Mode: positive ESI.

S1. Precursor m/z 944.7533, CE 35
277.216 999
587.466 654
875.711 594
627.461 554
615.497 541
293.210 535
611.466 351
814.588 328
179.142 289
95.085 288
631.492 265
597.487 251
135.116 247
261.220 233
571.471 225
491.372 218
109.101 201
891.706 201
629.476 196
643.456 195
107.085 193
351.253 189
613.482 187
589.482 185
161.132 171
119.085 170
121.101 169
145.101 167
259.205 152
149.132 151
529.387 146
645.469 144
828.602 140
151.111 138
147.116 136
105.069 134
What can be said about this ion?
Ion C57H102NO9+, likely [M+NH4]+ of C57H98O9; structure open. (p = 0.89). RT 7.6 min.
Assigned peaks: 95.085 C7H11+ | 105.069 C8H9+ | 107.085 C8H11+ | 109.101 C8H13+ | 119.085 C9H11+ | 121.101 C9H13+ | 135.116 C10H15+ | 145.101 C11H13+ | 147.116 C11H15+ | 149.132 C11H17+ | 151.111 C10H15O+ | 161.132 C12H17+ | 179.142 C12H19O+ | 259.205 C18H27O+ | 261.220 C18H29O+ | 277.216 C18H29O2+ | 293.210 C18H29O3+ | 351.253 C21H35O4+ | 491.372 C30H51O5+ | 529.387 C33H53O5+ | 571.471 C37H63O4+ | 587.466 C37H63O5+ | 589.482 C37H65O5+ | 597.487 C39H65O4+ | 611.466 C39H63O5+ | 613.482 C39H65O5+ | 615.497 C39H67O5+ | 627.461 C39H63O6+ | 629.476 C39H65O6+ | 631.492 C39H67O6+ | 643.456 C39H63O7+ | 645.469 C39H65O7+ | 891.706 C57H95O7+

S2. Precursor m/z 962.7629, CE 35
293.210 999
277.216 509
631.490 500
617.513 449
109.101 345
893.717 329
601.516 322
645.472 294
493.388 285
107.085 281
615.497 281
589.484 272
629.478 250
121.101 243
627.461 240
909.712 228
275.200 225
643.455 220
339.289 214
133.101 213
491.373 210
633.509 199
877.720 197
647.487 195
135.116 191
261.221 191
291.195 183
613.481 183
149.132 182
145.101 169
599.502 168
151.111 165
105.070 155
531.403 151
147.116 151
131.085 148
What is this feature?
Fragments with one fitting formula: 151.111 C10H15O+, 149.132 C11H17+, 147.116 C11H15+, 145.101 C11H13+, 135.116 C10H15+, 133.101 C10H13+, 131.085 C10H11+, 121.101 C9H13+, 109.101 C8H13+, 107.085 C8H11+, 105.070 C8H9+. RT 7.6 min.

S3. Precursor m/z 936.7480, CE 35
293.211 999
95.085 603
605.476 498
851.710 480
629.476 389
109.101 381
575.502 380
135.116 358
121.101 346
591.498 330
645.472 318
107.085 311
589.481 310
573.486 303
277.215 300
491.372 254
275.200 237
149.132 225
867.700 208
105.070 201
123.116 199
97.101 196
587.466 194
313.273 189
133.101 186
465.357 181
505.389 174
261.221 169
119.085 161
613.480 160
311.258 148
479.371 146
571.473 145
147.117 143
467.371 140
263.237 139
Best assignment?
Fragments with one fitting formula: 149.132 C11H17+, 147.117 C11H15+, 135.116 C10H15+, 133.101 C10H13+, 123.116 C9H15+, 121.101 C9H13+, 119.085 C9H11+, 109.101 C8H13+, 107.085 C8H11+, 105.070 C8H9+, 97.101 C7H13+, 95.085 C7H11+. RT 7.6 min.

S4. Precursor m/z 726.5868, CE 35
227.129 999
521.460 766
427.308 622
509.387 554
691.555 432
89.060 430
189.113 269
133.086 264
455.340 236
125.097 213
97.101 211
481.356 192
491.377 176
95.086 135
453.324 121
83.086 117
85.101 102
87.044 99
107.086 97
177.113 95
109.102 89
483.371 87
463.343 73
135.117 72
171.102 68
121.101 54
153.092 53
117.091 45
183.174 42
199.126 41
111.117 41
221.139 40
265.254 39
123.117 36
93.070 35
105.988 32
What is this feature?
Ion formula probably C42H80NO8+. The spectrum may be mixed. RT 7.6 min.

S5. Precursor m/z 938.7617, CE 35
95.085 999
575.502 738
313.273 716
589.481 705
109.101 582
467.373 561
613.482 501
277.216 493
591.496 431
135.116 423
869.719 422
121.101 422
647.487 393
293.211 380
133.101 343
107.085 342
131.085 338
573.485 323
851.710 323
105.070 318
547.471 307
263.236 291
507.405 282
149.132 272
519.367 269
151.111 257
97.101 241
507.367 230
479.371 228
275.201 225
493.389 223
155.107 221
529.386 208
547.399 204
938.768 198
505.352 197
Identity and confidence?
Fragments with one fitting formula: 155.107 C9H15O2+, 151.111 C10H15O+, 149.132 C11H17+, 135.116 C10H15+, 133.101 C10H13+, 131.085 C10H11+, 121.101 C9H13+, 109.101 C8H13+, 107.085 C8H11+, 105.070 C8H9+, 97.101 C7H13+, 95.085 C7H11+. RT 7.6 min.

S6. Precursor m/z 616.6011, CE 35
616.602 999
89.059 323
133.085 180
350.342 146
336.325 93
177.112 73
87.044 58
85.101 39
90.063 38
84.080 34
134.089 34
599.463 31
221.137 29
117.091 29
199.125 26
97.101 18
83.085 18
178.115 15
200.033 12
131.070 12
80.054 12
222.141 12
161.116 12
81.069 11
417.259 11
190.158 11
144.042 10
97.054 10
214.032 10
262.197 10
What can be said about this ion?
Ion formula C41H78NO2+; adduct and structure open. A better scan would help confirm this. (p = 0.97) The spectrum may be mixed. RT 7.6 min.
Assigned peaks: 83.085 C6H11+ | 84.080 C5H10N+ | 85.101 C6H13+ | 87.044 C4H7O2+ | 97.101 C7H13+ | 117.091 C6H13O2+ | 336.325 C22H42NO+ | 350.342 C23H44NO+ | 616.602 C41H78NO2+ (precursor)

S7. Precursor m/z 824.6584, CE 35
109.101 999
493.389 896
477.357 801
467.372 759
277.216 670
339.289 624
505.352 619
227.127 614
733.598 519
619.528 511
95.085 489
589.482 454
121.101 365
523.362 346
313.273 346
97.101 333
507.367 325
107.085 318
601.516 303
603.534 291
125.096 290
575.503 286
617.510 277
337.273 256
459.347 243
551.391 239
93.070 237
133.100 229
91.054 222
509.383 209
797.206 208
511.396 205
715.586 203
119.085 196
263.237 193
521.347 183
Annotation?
Ion formula probably C48H90NO9+. A better scan would help confirm this. (p = 0.87). RT 7.6 min.
Assigned peaks: 91.054 C7H7+ | 93.070 C7H9+ | 95.085 C7H11+ | 97.101 C7H13+ | 107.085 C8H11+ | 109.101 C8H13+ | 119.085 C9H11+ | 121.101 C9H13+ | 125.096 C8H13O+ | 133.100 C10H13+ | 227.127 C12H19O4+ | 263.237 C18H31O+ | 277.216 C18H29O2+ | 313.273 C19H37O3+ | 337.273 C21H37O3+ | 339.289 C21H39O3+ | 467.372 C28H51O5+ | 477.357 C29H49O5+ | 493.389 C30H53O5+ | 507.367 C30H51O6+ | 509.383 C30H53O6+ | 511.396 C30H55O6+ | 523.362 C30H51O7+ | 551.391 C32H55O7+ | 575.503 C37H67O4+ | 589.482 C37H65O5+ | 601.516 C39H69O4+ | 603.534 C39H71O4+ | 617.510 C39H69O5+ | 619.528 C39H71O5+ | 715.586 C45H79O6+

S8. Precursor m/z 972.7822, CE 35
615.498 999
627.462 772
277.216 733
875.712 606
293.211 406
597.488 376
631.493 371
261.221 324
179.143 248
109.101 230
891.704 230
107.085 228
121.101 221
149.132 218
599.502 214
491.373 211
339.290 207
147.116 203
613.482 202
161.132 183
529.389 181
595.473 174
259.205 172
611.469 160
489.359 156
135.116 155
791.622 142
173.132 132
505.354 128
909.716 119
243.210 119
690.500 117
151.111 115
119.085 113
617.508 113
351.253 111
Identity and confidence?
Fragments with one fitting formula: 173.132 C13H17+, 161.132 C12H17+, 151.111 C10H15O+, 149.132 C11H17+, 147.116 C11H15+, 135.116 C10H15+, 121.101 C9H13+, 119.085 C9H11+, 109.101 C8H13+, 107.085 C8H11+. RT 7.6 min.

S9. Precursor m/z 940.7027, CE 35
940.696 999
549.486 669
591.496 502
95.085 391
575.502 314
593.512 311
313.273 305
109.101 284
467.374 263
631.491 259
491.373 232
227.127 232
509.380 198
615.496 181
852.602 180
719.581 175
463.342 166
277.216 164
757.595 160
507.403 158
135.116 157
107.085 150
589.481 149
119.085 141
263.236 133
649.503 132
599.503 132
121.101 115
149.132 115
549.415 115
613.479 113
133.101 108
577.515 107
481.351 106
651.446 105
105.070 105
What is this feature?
Fragments with one fitting formula: 149.132 C11H17+, 135.116 C10H15+, 133.101 C10H13+, 121.101 C9H13+, 119.085 C9H11+, 109.101 C8H13+, 107.085 C8H11+, 105.070 C8H9+, 95.085 C7H11+. The spectrum may be mixed. RT 7.6 min.

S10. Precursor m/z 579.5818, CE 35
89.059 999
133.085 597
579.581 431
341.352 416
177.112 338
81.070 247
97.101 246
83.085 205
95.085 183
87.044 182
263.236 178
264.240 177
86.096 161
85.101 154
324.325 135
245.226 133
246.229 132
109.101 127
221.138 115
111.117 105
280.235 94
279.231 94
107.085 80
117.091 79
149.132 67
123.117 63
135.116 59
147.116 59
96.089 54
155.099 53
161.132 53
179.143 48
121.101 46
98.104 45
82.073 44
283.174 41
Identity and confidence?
Ion C37H75N2O2+, likely [M+H]+ of C37H74N2O2; structure open. (p = 0.70). RT 7.7 min.
Assigned peaks: 81.070 C6H9+ | 83.085 C6H11+ | 85.101 C6H13+ | 86.096 C5H12N+ | 87.044 C4H7O2+ | 95.085 C7H11+ | 97.101 C7H13+ | 107.085 C8H11+ | 109.101 C8H13+ | 111.117 C8H15+ | 117.091 C6H13O2+ | 121.101 C9H13+ | 123.117 C9H15+ | 135.116 C10H15+ | 147.116 C11H15+ | 149.132 C11H17+ | 161.132 C12H17+ | 179.143 C12H19O+ | 245.226 C18H29+ | 263.236 C18H31O+ | 279.231 C18H31O2+ | 324.325 C21H42NO+ | 341.352 C21H45N2O+ | 579.581 C37H75N2O2+ (precursor)
Possible structures for C37H74N2O2 [M+H]+ (probability): CCCCCCCCCCCCCCCC(=O)NCCCCCNC(=O)CCCCCCCCCCCCCCC (in silico): 18% | other: 82%

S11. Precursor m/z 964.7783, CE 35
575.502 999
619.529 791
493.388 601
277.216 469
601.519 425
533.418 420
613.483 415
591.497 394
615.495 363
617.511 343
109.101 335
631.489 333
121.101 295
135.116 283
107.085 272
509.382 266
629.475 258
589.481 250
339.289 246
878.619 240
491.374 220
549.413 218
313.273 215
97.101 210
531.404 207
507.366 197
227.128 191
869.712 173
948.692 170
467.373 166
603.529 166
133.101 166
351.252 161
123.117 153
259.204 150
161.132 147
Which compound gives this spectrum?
Fragments with one fitting formula: 161.132 C12H17+, 135.116 C10H15+, 133.101 C10H13+, 123.117 C9H15+, 121.101 C9H13+, 109.101 C8H13+, 107.085 C8H11+, 97.101 C7H13+. RT 7.7 min.

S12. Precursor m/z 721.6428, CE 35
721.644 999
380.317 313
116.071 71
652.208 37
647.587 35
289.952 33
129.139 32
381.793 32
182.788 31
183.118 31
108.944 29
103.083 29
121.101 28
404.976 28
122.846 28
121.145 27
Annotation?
Fragments with one fitting formula: 121.101 C9H13+, 116.071 C5H10NO2+. RT 7.7 min.

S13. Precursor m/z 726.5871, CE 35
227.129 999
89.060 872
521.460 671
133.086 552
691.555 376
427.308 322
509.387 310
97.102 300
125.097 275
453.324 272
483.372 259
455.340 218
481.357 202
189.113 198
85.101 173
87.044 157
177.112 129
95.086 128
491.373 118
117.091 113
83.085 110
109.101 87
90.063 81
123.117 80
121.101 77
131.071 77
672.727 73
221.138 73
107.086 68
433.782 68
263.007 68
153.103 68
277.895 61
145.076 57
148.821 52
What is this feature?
Ion formula probably C42H80NO8+. (p = 0.55) The spectrum may be mixed. RT 7.7 min.
Assigned peaks: 83.085 C6H11+ | 85.101 C6H13+ | 87.044 C4H7O2+ | 95.086 C7H11+ | 97.102 C7H13+ | 107.086 C8H11+ | 109.101 C8H13+ | 117.091 C6H13O2+ | 121.101 C9H13+ | 123.117 C9H15+ | 227.129 C15H17NO+•

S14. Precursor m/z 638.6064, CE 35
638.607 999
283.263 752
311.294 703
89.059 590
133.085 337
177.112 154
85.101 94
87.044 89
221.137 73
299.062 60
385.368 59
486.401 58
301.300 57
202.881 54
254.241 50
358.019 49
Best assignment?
Ion formula C40H80NO4+; adduct and structure open. A better scan would help confirm this. (p = 0.92) The spectrum may be mixed. RT 7.7 min.
Assigned peaks: 85.101 C6H13+ | 87.044 C4H7O2+ | 283.263 C18H35O2+ | 311.294 C20H39O2+ | 638.607 C40H80NO4+ (precursor)

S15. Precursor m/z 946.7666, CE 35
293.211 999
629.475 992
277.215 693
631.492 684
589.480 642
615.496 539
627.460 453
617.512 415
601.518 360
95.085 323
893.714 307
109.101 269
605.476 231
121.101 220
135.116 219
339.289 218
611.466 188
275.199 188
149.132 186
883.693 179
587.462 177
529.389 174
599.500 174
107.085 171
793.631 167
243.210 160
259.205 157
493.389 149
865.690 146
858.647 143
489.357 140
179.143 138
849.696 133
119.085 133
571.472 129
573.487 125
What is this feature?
Ion formula probably C57H104NO9+. RT 7.7 min.
Assigned peaks: 95.085 C7H11+ | 107.085 C8H11+ | 109.101 C8H13+ | 119.085 C9H11+ | 121.101 C9H13+ | 135.116 C10H15+ | 149.132 C11H17+ | 179.143 C12H19O+ | 243.210 C18H27+ | 259.205 C18H27O+ | 275.199 C18H27O2+ | 277.215 C18H29O2+ | 293.211 C18H29O3+ | 339.289 C21H39O3+ | 489.357 C30H49O5+ | 493.389 C30H53O5+ | 529.389 C33H53O5+ | 571.472 C37H63O4+ | 573.487 C37H65O4+ | 589.480 C37H65O5+ | 599.500 C39H67O4+ | 601.518 C39H69O4+ | 605.476 C37H65O6+ | 615.496 C39H67O5+ | 617.512 C39H69O5+ | 629.475 C39H65O6+ | 631.492 C39H67O6+ | 849.696 C55H93O6+ | 865.690 C55H93O7+

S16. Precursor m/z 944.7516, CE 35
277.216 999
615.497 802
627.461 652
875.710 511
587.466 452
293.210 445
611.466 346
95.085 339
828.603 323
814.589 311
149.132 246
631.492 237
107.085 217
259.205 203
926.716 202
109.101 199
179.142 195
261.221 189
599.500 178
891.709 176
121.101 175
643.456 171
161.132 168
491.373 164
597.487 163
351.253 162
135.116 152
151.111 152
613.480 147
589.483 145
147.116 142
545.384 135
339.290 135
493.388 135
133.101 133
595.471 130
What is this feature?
Ion C57H102NO9+, likely [M+NH4]+ of C57H98O9; structure open. (p = 0.88). RT 7.7 min.
Assigned peaks: 95.085 C7H11+ | 107.085 C8H11+ | 109.101 C8H13+ | 121.101 C9H13+ | 133.101 C10H13+ | 135.116 C10H15+ | 147.116 C11H15+ | 149.132 C11H17+ | 151.111 C10H15O+ | 161.132 C12H17+ | 179.142 C12H19O+ | 259.205 C18H27O+ | 261.221 C18H29O+ | 277.216 C18H29O2+ | 293.210 C18H29O3+ | 339.290 C21H39O3+ | 351.253 C21H35O4+ | 491.373 C30H51O5+ | 493.388 C30H53O5+ | 587.466 C37H63O5+ | 589.483 C37H65O5+ | 595.471 C39H63O4+ | 597.487 C39H65O4+ | 599.500 C39H67O4+ | 611.466 C39H63O5+ | 613.480 C39H65O5+ | 615.497 C39H67O5+ | 627.461 C39H63O6+ | 631.492 C39H67O6+ | 643.456 C39H63O7+ | 891.709 C53H97NO9+• | 926.716 C57H98O9+•

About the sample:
Acquired on: Obitrap ID-X Tribrid
Run type: pooled QC
Method: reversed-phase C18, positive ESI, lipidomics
Sample: material: Bone
Dataset: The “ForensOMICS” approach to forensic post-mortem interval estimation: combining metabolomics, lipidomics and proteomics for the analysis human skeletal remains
